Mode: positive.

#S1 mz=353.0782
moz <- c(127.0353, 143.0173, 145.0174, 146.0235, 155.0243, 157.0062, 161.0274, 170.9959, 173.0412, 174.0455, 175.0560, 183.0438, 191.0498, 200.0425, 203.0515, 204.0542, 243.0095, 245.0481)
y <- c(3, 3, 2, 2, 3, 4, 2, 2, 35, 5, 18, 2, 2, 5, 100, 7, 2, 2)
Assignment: Ranked ion formulas (unconfirmed): C15H17N2O6S+ (score 0.08, explains 100%). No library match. Observed at 0.2 min.

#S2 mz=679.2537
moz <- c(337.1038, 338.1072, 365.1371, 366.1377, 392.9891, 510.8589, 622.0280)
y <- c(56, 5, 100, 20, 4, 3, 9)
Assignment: Ranked ion formulas (unconfirmed): C40H39O10+ (score 0.12, explains 84%). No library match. Observed at 1.4 min.

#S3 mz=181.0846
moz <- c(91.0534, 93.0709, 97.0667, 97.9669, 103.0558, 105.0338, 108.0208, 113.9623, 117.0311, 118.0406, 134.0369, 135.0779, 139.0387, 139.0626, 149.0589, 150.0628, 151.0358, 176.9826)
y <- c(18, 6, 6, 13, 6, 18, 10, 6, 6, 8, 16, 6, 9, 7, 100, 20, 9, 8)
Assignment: Mass differences fit CH4O to 149.0589. Assigned ions: 149.0589 C9H9O2+, 139.0387 C7H7O3+, 105.0338 C7H5O+, 97.0667 C6H9O+, 93.0709 C7H9+, 91.0534 C7H7+. Ion formula probably C10H13O3+. Observed at 2.6 min.

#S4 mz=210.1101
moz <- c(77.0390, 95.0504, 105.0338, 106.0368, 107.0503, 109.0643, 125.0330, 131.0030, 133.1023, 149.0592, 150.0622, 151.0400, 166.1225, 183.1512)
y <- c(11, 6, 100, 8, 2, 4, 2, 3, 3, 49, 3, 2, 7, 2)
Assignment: Ion formula probably C11H16NO3+. This scan alone may not settle the call. Observed at 3.0 min.

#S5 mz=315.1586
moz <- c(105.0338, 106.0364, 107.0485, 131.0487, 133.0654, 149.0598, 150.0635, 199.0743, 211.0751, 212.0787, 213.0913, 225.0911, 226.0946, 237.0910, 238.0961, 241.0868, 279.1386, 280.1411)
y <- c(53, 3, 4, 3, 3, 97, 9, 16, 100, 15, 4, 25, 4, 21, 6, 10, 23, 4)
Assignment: Mass differences fit 2 H2O to 279.1386. Assigned ions: 225.0911 C15H13O2+, 211.0751 C14H11O2+, 149.0598 C9H9O2+, 105.0338 C7H5O+. [M+H]+ of C19H22O4; a weak lead is Oc1ccc2cc1Oc1ccc(cc1)CCC(O)CC(O)CC2 or something close to it. Observed at 3.2 min.
Possible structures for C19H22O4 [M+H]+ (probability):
  0.12 Oc1ccc2cc1Oc1ccc(cc1)CCC(O)CC(O)CC2
  0.88 not listed

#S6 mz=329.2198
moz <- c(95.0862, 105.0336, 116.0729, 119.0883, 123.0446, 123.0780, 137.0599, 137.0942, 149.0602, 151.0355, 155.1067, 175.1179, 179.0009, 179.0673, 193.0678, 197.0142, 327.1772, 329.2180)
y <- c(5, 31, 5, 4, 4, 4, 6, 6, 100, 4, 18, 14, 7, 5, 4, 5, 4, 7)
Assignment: Ion formula probably C15H29N4O4+. Observed at 3.3 min.
Possible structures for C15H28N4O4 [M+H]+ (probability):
  0.15 CCCCCC(=O)CCC(=O)NC(CCCNC(=N)N)C(=O)O (in silico)
  0.85 not listed

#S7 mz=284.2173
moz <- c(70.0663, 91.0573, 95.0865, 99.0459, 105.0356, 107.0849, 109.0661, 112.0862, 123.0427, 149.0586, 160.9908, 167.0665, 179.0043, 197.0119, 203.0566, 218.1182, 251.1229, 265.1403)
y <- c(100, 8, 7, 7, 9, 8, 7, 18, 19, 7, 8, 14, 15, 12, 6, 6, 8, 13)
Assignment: Low-mass fragments fit 95.0865 C7H11+, 70.0663 C4H8N+. Often a marker: 70.0663 (proline immonium); isomers are possible. Formula: undetermined. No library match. Observed at 3.4 min.

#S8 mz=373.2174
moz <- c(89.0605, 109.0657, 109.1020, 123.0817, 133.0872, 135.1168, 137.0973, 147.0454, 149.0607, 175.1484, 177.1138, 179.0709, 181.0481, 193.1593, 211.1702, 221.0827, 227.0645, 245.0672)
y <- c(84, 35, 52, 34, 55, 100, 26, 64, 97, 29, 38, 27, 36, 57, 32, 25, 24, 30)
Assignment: Low-mass fragments fit 109.1020 C8H13+, 89.0605 C4H9O2+. Often a marker: 89.0605 (polyethylene glycol unit); isomers are possible. Formula: undetermined. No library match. Observed at 3.7 min.

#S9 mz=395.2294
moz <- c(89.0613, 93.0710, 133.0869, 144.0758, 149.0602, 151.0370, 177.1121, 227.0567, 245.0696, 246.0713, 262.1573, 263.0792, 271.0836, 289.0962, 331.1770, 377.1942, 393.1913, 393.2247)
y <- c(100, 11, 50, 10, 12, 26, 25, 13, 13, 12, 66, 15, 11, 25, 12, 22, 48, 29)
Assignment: Low-mass fragments fit 93.0710 C7H9+, 89.0613 C4H9O2+. Often a marker: 89.0613 (polyethylene glycol unit); isomers are possible. Formula: undetermined. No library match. Observed at 3.7 min.

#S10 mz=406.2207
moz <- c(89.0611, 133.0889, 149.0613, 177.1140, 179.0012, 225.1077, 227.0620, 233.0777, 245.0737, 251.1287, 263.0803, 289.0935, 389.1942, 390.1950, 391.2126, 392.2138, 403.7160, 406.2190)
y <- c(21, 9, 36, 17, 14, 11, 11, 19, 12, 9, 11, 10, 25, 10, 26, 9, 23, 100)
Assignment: Mass differences fit NH3 to 389.1942. Low-mass fragments fit 89.0611 C4H9O2+. Often a marker: 89.0611 (polyethylene glycol unit); isomers are possible. Formula: undetermined. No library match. Observed at 3.7 min.

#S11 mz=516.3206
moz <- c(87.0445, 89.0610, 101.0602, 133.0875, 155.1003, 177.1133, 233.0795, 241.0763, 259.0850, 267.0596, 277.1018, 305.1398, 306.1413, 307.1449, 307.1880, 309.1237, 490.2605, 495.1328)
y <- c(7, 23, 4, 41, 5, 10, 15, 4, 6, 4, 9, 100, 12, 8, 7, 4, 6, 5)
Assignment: Low-mass fragments fit 89.0610 C4H9O2+, 87.0445 C4H7O2+. Often a marker: 89.0610 (polyethylene glycol unit); isomers are possible. Formula: undetermined. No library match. Observed at 4.0 min.

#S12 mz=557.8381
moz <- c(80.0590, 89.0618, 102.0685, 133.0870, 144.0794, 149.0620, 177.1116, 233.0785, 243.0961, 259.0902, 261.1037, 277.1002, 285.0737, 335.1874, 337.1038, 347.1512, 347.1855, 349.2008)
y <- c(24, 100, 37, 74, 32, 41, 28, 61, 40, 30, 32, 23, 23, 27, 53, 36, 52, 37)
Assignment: Low-mass fragments fit 89.0618 C4H9O2+. Often a marker: 89.0618 (polyethylene glycol unit); isomers are possible. Formula: undetermined. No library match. Observed at 4.1 min.

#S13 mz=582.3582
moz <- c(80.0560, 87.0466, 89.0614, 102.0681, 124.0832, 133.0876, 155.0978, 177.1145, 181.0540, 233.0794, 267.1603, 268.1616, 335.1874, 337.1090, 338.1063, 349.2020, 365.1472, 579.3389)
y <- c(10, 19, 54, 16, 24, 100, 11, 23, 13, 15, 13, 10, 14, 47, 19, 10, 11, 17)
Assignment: Low-mass fragments fit 89.0614 C4H9O2+. Often a marker: 89.0614 (polyethylene glycol unit); isomers are possible. Formula: undetermined. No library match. Observed at 4.1 min.

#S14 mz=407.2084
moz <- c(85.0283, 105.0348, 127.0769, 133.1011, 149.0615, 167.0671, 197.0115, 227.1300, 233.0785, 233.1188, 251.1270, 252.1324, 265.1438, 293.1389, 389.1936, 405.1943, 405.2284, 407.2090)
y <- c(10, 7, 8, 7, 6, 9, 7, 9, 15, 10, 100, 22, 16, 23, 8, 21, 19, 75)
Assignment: Ranked ion formulas (unconfirmed): C23H27N4O3+ (score 0.15, explains 86%). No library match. Observed at 4.2 min.

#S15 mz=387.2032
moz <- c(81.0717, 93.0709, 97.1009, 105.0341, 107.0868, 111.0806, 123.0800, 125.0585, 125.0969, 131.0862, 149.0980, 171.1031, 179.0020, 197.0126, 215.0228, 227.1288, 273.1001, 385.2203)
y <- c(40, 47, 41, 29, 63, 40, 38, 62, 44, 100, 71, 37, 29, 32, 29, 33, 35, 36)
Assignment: Low-mass fragments fit 107.0868 C8H11+, 97.1009 C7H13+, 93.0709 C7H9+, 81.0717 C6H9+. Ranked ion formulas (unconfirmed): C20H27N4O4+ (score 0.24, explains 91%). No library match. Observed at 4.5 min.

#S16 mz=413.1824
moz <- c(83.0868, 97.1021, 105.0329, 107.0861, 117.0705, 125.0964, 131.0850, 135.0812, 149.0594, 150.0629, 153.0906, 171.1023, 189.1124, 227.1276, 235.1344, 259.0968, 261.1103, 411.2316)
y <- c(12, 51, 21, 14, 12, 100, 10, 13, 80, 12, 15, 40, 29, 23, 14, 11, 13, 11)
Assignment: Low-mass fragments fit 97.1021 C7H13+, 83.0868 C6H11+. Ranked ion formulas (unconfirmed): C21H25N4O5+ (score 0.15, explains 96%). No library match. Observed at 4.8 min.

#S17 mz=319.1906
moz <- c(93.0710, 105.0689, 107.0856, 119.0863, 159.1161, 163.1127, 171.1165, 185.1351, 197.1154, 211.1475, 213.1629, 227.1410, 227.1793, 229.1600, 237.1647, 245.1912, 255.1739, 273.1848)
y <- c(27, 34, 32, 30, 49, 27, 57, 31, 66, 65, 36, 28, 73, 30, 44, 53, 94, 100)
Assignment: Mass differences fit CH2O2 to 273.1848, CH2O2 + H2O to 255.1739, C2H2O3 to 245.1912. Likely formula C19H26O4 ([M+H]+, ion C19H27O4+). Observed at 5.1 min.

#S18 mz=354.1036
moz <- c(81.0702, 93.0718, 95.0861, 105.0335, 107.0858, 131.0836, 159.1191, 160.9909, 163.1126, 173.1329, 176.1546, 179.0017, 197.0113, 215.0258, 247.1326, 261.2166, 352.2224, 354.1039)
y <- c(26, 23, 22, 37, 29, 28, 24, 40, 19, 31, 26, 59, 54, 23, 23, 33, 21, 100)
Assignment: Low-mass fragments fit 93.0718 C7H9+. Ranked ion formulas (unconfirmed): C16H21ClN3O2S+ (score 0.09, explains 82%). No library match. Observed at 5.2 min.

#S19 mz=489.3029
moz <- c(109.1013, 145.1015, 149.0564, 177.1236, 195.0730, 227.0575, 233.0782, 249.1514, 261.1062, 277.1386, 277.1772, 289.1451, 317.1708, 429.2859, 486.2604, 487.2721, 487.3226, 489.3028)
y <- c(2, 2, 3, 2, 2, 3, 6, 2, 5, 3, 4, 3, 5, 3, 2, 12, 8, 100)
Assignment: Mass differences fit C2H4O2 to 429.2859. Formula: undetermined. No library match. Observed at 5.5 min.

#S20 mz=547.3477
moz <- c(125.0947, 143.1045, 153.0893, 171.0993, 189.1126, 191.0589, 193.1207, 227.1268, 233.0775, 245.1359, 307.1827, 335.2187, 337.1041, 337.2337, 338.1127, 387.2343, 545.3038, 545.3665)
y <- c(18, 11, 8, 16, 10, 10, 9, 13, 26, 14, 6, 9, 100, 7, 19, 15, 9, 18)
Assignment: Ion formula probably C28H51O10+. Another ion of the same compound would help confirm this. Some main peaks are unassigned, so the spectrum may be mixed. Observed at 5.7 min.

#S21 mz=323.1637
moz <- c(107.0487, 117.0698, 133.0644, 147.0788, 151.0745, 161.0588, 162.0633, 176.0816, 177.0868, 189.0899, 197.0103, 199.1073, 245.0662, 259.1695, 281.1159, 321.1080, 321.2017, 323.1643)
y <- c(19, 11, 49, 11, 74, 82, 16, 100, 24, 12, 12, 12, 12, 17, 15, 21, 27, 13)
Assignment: Mass differences fit C3H6 to 281.1159. The ion is C21H23O3+. Observed at 5.9 min.

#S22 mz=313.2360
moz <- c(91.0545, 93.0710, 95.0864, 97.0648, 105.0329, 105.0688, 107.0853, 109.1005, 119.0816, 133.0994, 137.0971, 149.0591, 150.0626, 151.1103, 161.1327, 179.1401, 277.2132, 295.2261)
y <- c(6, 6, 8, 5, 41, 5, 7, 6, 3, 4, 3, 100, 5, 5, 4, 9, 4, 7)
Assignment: The ion is C18H33O4+. This scan alone may not settle the call. Observed at 5.9 min.

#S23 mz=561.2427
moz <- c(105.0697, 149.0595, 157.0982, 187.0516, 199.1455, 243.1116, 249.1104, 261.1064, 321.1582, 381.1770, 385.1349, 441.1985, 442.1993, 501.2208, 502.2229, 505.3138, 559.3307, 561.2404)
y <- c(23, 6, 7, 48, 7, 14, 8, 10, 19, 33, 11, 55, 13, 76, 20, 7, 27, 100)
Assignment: Mass differences fit C2H4O2 to 501.2208, C6H12O6 to 381.1770. Formula: undetermined. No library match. Observed at 6.0 min.

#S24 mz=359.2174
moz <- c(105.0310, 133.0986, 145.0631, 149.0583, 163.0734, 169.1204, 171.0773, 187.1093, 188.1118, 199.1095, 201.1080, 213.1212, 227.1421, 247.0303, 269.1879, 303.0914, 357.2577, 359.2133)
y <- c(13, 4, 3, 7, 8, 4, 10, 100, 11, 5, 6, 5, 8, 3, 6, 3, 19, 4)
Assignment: Ion formula probably C22H31O4+. This scan alone may not settle the call. Some main peaks are unassigned, so the spectrum may be mixed. Observed at 6.3 min.

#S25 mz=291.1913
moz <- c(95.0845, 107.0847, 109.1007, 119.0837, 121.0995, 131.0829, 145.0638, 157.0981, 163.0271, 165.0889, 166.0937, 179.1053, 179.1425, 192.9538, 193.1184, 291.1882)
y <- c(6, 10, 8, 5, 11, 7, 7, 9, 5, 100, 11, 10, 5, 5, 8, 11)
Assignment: Ranked ion formulas (unconfirmed): C13H27N2O5+ (score 0.62, explains 84%). The first would be C13H26N2O5 as [M+H]+. Under C13H27N2O5+: fragment formulas: 193.1184 C7H17N2O4+, 165.0889 C5H13N2O4+, 157.0981 C7H13N2O2+, 131.0829 C5H11N2O2+, 109.1007 C8H13+, 107.0847 C8H11+. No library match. Observed at 6.5 min.

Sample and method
Acquired on: maXis
Study design: Test of swab sampling for the International Space Station project. Swabs were loaded at different dose levels and compared with transfer controls, plate blanks and pooled QC samples.
Material: swab
Dose: medium
Project: International Space Station Swab Testing - Maxis
